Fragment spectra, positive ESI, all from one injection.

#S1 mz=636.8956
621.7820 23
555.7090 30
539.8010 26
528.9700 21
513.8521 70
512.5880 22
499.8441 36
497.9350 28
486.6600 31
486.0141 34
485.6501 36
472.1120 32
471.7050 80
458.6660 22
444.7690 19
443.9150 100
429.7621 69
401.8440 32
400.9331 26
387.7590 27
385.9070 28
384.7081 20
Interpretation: Reads as inorganic or metal-containing ion. Retention time: 2520 s.

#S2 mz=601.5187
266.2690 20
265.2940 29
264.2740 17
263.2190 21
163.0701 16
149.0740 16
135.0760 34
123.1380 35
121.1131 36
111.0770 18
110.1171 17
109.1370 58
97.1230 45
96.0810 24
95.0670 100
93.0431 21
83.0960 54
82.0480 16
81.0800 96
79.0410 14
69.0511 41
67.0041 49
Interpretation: Ion formula C39H69O4+; adduct and structure open. A better scan would help confirm this. Some main peaks are unassigned, so the spectrum may be mixed. Retention time: 2520 s.

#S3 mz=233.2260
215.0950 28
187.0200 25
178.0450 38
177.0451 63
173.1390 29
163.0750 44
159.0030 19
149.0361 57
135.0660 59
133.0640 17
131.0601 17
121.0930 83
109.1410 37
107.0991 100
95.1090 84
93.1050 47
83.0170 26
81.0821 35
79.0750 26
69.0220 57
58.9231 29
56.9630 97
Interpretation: No formula scored well. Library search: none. Retention time: 2517 s.

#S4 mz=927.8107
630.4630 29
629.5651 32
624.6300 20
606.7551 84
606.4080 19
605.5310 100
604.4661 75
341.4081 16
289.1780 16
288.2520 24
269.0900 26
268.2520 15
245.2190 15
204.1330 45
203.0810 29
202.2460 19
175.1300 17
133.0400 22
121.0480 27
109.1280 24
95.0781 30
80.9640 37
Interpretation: Ion formula probably C58H107N2O6+. This ion alone may not settle the call. Retention time: 2518 s.

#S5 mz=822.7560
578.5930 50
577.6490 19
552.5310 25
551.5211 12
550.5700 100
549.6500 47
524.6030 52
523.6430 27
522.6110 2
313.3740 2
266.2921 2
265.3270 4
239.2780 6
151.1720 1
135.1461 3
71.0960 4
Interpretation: Ion formula probably C51H100NO6+. A better scan would help confirm this. Retention time: 2518 s.

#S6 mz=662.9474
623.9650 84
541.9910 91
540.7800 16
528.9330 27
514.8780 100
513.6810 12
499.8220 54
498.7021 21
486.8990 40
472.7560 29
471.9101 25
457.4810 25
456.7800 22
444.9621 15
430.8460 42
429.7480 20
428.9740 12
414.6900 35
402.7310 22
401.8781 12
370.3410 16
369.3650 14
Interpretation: Reads as inorganic or metal-containing ion. Retention time: 2518 s.

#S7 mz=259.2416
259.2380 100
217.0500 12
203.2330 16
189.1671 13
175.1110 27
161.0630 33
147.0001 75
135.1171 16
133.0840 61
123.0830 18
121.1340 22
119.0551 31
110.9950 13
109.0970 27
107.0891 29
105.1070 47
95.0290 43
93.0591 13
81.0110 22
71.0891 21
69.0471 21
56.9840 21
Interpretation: No formula scored well. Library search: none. Retention time: 2517 s.

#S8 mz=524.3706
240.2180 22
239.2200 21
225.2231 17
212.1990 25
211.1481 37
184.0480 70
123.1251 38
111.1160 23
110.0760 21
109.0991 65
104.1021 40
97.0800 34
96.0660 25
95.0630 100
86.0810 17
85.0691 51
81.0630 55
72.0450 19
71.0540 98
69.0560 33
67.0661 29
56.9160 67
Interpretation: Ion formula probably C26H55NO7P+. Retention time: 2518 s.

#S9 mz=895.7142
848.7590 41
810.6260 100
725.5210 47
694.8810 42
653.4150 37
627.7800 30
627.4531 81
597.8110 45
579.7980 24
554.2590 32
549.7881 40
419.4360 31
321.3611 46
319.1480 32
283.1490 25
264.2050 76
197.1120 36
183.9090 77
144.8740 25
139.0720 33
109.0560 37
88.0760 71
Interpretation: No formula scored well. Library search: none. Retention time: 2518 s.

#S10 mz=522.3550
504.4020 17
437.6960 4
419.1770 3
359.1630 3
300.0000 4
249.8131 3
224.0571 3
184.0721 100 C5H15NO4P+
135.0570 3
124.0300 2
123.0071 5
108.9800 6
104.0680 65
102.0910 2
97.0100 3
95.1040 7
86.0820 5
85.0360 3
83.0470 6
71.0100 4
66.9240 5
56.9660 5
Interpretation: Ion formula probably C26H53NO7P+. Likely class: Glycerophospholipids. Retention time: 2521 s.

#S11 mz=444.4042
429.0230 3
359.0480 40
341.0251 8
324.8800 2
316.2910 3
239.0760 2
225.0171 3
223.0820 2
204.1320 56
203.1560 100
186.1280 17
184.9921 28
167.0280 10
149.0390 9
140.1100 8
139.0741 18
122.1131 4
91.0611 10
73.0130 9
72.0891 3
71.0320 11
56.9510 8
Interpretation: Ion formula probably C26H54NO4+. Some main peaks are unassigned, so the spectrum may be mixed. Retention time: 2518 s.

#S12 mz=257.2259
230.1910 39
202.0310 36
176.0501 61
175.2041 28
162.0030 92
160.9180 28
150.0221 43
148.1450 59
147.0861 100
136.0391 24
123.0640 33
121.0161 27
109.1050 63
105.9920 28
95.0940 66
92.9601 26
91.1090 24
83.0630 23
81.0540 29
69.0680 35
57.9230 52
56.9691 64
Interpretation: Ion formula probably C19H29+. A better scan would help confirm this. Some main peaks are unassigned, so the spectrum may be mixed. Retention time: 2520 s.

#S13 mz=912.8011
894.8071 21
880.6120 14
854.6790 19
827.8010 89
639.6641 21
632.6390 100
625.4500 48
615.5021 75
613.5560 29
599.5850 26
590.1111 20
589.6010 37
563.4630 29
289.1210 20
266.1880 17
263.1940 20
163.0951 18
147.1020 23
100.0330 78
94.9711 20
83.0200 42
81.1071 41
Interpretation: Ion formula probably C58H106NO6+. Retention time: 2518 s.

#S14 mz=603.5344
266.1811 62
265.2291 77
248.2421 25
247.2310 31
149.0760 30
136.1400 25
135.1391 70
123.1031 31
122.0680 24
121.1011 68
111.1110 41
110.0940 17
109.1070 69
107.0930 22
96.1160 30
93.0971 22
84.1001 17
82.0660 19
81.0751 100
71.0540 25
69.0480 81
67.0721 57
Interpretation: Ion formula probably C39H71O4+. Some main peaks are unassigned, so the spectrum may be mixed. Retention time: 2519 s.

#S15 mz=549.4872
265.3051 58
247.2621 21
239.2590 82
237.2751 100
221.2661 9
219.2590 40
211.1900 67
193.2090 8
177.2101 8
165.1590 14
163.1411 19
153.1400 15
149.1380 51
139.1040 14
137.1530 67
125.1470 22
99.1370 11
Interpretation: Ion formula probably C35H65O4+. A better scan would help confirm this. Retention time: 2519 s.

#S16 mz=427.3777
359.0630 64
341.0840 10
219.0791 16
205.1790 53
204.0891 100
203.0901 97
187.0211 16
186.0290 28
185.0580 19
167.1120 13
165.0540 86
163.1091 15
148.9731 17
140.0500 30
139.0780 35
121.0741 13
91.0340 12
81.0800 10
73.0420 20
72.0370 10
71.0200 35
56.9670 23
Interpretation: Ion formula C26H51O4+; adduct and structure open. A better scan would help confirm this. Some main peaks are unassigned, so the spectrum may be mixed. Retention time: 2518 s.

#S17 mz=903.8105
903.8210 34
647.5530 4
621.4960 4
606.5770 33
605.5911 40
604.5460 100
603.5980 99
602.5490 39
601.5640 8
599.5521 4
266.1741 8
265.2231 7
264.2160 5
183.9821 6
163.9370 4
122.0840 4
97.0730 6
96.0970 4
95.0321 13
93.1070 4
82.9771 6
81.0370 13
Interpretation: Ion formula probably C56H107N2O6+. This ion alone may not settle the call. Retention time: 2520 s.

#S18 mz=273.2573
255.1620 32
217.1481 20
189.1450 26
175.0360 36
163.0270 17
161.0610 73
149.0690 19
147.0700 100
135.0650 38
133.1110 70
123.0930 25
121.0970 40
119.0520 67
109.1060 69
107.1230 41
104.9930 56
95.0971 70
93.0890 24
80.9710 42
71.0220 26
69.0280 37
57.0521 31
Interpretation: No formula scored well. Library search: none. Retention time: 2517 s.

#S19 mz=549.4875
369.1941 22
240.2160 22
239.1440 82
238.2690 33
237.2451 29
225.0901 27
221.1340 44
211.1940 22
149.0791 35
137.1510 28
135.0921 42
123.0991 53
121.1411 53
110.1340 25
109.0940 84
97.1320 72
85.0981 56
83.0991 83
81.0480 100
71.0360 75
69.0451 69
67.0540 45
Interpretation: Ion formula C35H65O4+; adduct and structure open. A better scan would help confirm this. Some main peaks are unassigned, so the spectrum may be mixed. Retention time: 2520 s.

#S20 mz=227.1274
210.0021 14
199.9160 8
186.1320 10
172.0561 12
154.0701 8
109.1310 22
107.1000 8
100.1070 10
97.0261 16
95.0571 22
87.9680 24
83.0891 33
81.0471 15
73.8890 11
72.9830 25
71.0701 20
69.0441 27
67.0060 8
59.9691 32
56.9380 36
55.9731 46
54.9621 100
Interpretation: Ion formula C12H19O4+; adduct and structure open. A better scan would help confirm this. Some main peaks are unassigned, so the spectrum may be mixed. Retention time: 2517 s.

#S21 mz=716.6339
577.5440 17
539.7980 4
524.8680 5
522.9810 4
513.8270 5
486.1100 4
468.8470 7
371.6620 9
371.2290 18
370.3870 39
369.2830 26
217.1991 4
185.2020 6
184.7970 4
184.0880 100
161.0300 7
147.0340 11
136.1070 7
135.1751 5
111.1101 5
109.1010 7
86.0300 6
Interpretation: Ion formula C49H82NO2+; adduct and structure open. A better scan would help confirm this. Some main peaks are unassigned, so the spectrum may be mixed. Retention time: 2518 s.

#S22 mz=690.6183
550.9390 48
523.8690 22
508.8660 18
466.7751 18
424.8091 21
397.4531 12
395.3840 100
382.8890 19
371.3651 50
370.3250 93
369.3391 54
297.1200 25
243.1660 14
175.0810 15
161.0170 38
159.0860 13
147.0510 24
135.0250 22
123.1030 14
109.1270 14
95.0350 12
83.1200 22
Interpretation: Ion formula probably C47H80NO2+. Some main peaks are unassigned, so the spectrum may be mixed. Retention time: 2521 s.

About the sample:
Source: Homo sapiens
Instrument: Orbitrap Eclipse
Sample: method: MS/MS in quadrupole linear ion trap; material: plasma (NIST SRM 1950 reference material)
Data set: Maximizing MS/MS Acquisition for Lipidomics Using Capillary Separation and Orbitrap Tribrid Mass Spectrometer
Keywords: lipidomics, nanoLC, tribrid instrument
